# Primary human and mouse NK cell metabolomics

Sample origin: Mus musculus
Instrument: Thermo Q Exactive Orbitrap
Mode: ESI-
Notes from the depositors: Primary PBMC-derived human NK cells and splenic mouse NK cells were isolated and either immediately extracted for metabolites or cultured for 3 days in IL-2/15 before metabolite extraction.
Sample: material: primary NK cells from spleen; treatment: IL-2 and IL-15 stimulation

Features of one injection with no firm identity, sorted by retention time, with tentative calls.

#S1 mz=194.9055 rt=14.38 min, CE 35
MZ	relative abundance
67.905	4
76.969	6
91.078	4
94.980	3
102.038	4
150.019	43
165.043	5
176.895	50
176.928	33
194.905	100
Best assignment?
Reads as inorganic or metal-containing ion. This scan alone may not settle the call. Confidence 0.78.

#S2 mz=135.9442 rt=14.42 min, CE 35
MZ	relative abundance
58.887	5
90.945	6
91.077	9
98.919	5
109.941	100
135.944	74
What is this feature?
Reads as inorganic or metal-containing ion. Confidence 0.65.

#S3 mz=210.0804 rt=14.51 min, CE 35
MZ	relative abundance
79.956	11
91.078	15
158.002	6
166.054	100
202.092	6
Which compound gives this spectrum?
Ranked ion formulas (unconfirmed): C7H16NO4S- (score 0.58, explains 78%). The first would be C7H17NO4S as [M-H]-. Under C7H16NO4S-: peaks explained: 166.054 C5H12NO3S-, 91.078 C4H11O2-.

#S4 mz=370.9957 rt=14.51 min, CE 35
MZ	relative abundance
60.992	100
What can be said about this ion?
Ranked ion formulas (unconfirmed): C10H13O11P2- (score 0.21, explains 72%).

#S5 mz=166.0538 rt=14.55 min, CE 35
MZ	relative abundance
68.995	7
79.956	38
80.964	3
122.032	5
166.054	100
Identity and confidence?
Ranked ion formulas (unconfirmed): C5H12NO3S- (score 0.55, explains 58%). The first would be C5H13NO3S as [M-H]-.

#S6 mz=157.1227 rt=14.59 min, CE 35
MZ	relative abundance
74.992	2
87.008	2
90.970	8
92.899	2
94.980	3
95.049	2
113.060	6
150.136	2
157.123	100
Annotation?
Tentative composition C9H17O2-. This scan alone may not settle the call.

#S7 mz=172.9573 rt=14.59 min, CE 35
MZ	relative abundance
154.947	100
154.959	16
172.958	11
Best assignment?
Precursor loses H2O to 154.947. Ranked ion formulas (unconfirmed): C7H3Cl2O- (score 0.73, explains 48%). The first would be C7H4Cl2O as [M-H]-.

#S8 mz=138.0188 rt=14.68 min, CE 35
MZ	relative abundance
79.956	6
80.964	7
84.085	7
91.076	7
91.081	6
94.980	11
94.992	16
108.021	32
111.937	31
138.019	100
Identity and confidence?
Tentative composition C6H4NO3-. The call may need more than this one scan.

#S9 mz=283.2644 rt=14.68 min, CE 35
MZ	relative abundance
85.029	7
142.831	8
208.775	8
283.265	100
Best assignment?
Tentative composition C18H35O2-.

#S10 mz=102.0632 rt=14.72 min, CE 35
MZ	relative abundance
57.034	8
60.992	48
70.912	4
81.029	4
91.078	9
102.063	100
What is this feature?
Not annotated.

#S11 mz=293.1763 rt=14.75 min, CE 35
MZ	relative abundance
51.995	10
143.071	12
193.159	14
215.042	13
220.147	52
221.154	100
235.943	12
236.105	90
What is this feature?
Tentatively CC(C)(C)C1=CC(O)(CCC(=O)O)C=C(C(C)(C)C)C1=O or a related isomer (C17H26O4, [M-H]-). Confidence 0.50.
Fragment ions: 143.071 C7H11O3-; 193.159 C13H21O-; 221.154 C14H21O2-
Possible structures for C17H26O4 [M-H]- (probability): 33% CC(C)(C)C1=CC(O)(CCC(=O)O)C=C(C(C)(C)C)C1=O; 10% 2-(3,5-ditert-butyl-4-hydroxyphenoxy)propanoic acid, CC(Oc1cc(C(C)(C)C)c(O)c(C(C)(C)C)c1)C(=O)O; 57% something else

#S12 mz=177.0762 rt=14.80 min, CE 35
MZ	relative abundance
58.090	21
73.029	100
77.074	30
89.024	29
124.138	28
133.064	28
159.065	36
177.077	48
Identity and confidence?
Precursor loses H2O to 159.065. Low-mass fragments fit 89.024 C3H5O3-, 73.029 C3H5O2-.

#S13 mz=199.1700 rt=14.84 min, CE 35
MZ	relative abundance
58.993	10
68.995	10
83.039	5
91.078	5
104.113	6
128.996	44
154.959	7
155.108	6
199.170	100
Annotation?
Composition C12H23O2-; not identified further.

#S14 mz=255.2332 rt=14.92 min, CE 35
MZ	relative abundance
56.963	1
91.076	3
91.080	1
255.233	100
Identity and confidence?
Tentative composition C16H31O2-. Confidence 0.54.
Fragment ions: 91.076 C4H11O2-; 255.233 C16H31O2- precursor
Possible structures for C16H32O2 [M-H]- (probability): 30% Palmitic acid, CCCCCCCCCCCCCCCC(=O)O; 70% something else

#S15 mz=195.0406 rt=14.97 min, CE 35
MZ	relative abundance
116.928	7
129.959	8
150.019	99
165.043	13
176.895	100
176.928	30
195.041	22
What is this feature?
Tentative composition C8H7N2O4-. The spectrum may be mixed.

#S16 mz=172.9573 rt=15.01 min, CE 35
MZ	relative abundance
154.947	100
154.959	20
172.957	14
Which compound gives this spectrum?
Precursor loses H2O to 154.947. Ranked ion formulas (unconfirmed): C5H2ClN2OS- (score 0.46, explains 51%); C7H3Cl2O- (score 0.12, explains 40%).

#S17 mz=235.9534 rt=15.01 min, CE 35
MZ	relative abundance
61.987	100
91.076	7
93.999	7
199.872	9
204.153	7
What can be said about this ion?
Reads as inorganic or metal-containing ion. Confidence 0.65.

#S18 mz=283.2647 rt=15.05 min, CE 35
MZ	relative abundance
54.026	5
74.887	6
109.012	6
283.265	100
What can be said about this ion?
Tentative composition C18H35O2-.

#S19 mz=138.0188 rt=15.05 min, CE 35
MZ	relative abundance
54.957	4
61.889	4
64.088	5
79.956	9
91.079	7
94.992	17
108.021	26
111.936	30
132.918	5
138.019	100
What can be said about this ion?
Tentative composition C6H4NO3-. The call may need more than this one scan.

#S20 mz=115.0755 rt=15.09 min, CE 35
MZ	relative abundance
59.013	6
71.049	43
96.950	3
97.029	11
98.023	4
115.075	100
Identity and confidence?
Precursor loses C4H8 to 59.013. Ranked ion formulas (unconfirmed): C6H11O2- (score 0.58, explains 56%). The first would be C6H12O2 as [M-H]-. Under C6H11O2-: fragments: 71.049 C4H7O-, 59.013 C2H3O2-. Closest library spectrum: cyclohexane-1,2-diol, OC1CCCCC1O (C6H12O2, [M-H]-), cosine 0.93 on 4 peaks; too weak to name it.

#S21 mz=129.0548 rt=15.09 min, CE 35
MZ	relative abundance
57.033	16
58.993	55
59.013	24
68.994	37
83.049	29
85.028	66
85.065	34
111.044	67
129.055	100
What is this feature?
Tentative composition C6H9O3-. Confidence 0.77. The spectrum may be mixed.
Fragment ions: 57.033 C3H5O-; 59.013 C2H3O2-; 83.049 C5H7O-; 85.028 C4H5O2-; 85.065 C5H9O-; 111.044 C6H7O2-; 129.055 C6H9O3- precursor

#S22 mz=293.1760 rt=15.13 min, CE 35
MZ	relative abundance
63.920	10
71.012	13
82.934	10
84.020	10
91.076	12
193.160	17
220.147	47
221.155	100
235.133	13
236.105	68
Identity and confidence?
Tentatively CC(C)(C)C1=CC(O)(CCC(=O)O)C=C(C(C)(C)C)C1=O or a related isomer (C17H26O4, [M-H]-). Confidence 0.50.
Fragment ions: 91.076 C4H11O2-; 193.160 C13H21O-; 221.155 C14H21O2-; 235.133 C14H19O3-
Possible structures for C17H26O4 [M-H]- (probability): 33% CC(C)(C)C1=CC(O)(CCC(=O)O)C=C(C(C)(C)C)C1=O; 10% 2-(3,5-ditert-butyl-4-hydroxyphenoxy)propanoic acid, CC(Oc1cc(C(C)(C)C)c(O)c(C(C)(C)C)c1)C(=O)O; 57% something else

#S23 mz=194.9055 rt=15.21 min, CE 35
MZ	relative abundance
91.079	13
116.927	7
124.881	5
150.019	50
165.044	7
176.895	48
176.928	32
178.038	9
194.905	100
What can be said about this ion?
Reads as inorganic or metal-containing ion. This scan alone may not settle the call. Confidence 0.78. The spectrum may be mixed.

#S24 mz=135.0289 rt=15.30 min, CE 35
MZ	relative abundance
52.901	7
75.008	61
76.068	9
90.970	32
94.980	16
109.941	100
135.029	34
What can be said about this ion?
Precursor loses C2H4O2 to 75.008. Low-mass fragments fit 75.008 C2H3O3-. The spectrum may be mixed.

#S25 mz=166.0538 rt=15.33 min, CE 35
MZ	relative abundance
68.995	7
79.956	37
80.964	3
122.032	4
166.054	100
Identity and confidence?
Ranked ion formulas (unconfirmed): C5H12NO3S- (score 0.55, explains 58%). The first would be C5H13NO3S as [M-H]-.

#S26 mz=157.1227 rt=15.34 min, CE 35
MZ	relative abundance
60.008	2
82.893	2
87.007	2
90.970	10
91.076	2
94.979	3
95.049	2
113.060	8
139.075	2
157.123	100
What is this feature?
Low-mass fragments fit 91.076 C4H11O2-.

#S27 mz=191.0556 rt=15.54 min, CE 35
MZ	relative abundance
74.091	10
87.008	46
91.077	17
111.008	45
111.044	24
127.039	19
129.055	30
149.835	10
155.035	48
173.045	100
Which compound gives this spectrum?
Tentative composition C7H11O6-. Confidence 0.72.
Fragment ions: 87.008 C3H3O3-; 91.077 C4H11O2-; 111.008 C5H3O3-; 111.044 C6H7O2-; 127.039 C6H7O3-; 129.055 C6H9O3-; 155.035 C7H7O4-; 173.045 C7H9O5-

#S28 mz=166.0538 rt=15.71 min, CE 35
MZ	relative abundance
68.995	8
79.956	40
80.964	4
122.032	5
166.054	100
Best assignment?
Ranked ion formulas (unconfirmed): C5H12NO3S- (score 0.67, explains 58%). The first would be C5H13NO3S as [M-H]-.

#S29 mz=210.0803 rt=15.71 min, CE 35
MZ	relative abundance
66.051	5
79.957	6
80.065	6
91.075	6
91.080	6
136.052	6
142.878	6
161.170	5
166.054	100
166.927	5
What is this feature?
Low-mass fragments fit 91.075 C4H11O2-. Ranked ion formulas (unconfirmed): C7H16NO4S- (score 0.40, explains 55%).

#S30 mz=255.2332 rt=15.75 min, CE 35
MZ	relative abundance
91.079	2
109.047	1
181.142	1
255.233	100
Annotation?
Tentative composition C16H31O2-.

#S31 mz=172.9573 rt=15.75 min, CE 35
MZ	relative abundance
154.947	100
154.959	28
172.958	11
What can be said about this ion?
Precursor loses H2O to 154.947. Ranked ion formulas (unconfirmed): C5H2ClN2OS- (score 0.39, explains 45%); C7H3Cl2O- (score 0.09, explains 35%).

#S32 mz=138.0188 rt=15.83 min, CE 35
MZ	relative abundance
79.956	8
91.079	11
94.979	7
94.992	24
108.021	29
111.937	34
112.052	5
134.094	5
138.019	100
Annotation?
Tentative composition C6H4NO3-. The call may need more than this one scan.

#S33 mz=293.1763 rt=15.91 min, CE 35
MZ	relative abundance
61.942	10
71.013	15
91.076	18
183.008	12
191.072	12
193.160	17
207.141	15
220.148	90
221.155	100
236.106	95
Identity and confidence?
Tentatively CC(C)(C)C1=CC(O)(CCC(=O)O)C=C(C(C)(C)C)C1=O or a related isomer (C17H26O4, [M-H]-). Confidence 0.50.
Fragment ions: 71.013 C3H3O2-; 91.076 C4H11O2-; 191.072 C11H11O3-; 193.160 C13H21O-; 207.141 C13H19O2-; 221.155 C14H21O2-
Possible structures for C17H26O4 [M-H]- (probability): 33% CC(C)(C)C1=CC(O)(CCC(=O)O)C=C(C(C)(C)C)C1=O; 10% 2-(3,5-ditert-butyl-4-hydroxyphenoxy)propanoic acid, CC(Oc1cc(C(C)(C)C)c(O)c(C(C)(C)C)c1)C(=O)O; 57% something else

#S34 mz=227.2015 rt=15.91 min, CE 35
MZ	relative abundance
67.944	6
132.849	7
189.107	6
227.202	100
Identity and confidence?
Tentative composition C14H27O2-.
